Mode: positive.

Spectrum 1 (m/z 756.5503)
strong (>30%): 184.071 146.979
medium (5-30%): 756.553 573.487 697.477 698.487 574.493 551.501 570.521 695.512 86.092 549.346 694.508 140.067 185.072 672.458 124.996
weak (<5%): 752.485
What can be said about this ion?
Ion C42H79NO8P+, likely [M+H]+ of C42H78NO8P; structure open. Likely class: Glycerophospholipids. It comes off at 9.0 min.
Peak formulas, by exact mass: 756.553 precursor; 697.477 C39H70O8P+ (loss of C3H9N); 672.458 C36H67NO8P+ (loss of C6H12); 573.487 C37H65O4+; 570.521 C38H68NO2+; 551.501 C35H67O4+; 184.071 C5H15NO4P+

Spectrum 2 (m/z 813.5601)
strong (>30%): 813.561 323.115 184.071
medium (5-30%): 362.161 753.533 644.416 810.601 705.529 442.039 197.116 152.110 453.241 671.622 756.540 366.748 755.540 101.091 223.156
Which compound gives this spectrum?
Losses from the precursor: C2H4O2 to 753.533. No formula scored well. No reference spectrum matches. It comes off at 10.7 min.

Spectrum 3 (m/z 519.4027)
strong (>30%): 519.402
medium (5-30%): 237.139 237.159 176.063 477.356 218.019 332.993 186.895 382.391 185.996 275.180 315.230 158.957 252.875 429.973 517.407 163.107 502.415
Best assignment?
Losses from the precursor: C3H6 to 477.356. Low-mass fragments fit 163.107 C6H15N2O3+. No formula scored well. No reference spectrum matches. It comes off at 11.0 min.

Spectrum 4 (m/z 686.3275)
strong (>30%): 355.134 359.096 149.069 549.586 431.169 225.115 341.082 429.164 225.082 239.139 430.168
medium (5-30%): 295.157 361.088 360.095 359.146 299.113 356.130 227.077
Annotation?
Tentative formulas, best first: C33H53NO12P+ (94% of fragment height). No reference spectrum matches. It comes off at 11.3 min.

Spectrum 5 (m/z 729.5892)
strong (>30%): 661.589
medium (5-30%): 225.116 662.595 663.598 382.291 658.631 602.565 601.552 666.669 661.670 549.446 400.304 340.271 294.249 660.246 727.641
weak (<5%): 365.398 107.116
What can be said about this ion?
Tentative formulas, best first: C41H82N2O6P+ (73% of fragment height). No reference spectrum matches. It comes off at 11.4 min.

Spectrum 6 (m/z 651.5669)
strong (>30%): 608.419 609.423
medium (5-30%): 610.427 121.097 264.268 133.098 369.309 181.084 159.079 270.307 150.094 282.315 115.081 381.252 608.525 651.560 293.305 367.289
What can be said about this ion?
Tentative composition C42H76NaO3+. Another ion of the same compound would help confirm this. Some main peaks are unassigned, so the spectrum may be mixed. It comes off at 11.8 min.

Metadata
Species named by the depositors: Homo sapiens
MS platform: maXis
Preparation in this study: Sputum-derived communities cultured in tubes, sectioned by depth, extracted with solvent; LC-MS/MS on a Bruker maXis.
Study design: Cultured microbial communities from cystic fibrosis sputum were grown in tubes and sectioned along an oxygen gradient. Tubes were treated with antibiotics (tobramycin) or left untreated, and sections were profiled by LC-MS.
Material: sputum culture section
Data set: 3D WinCF Tubes
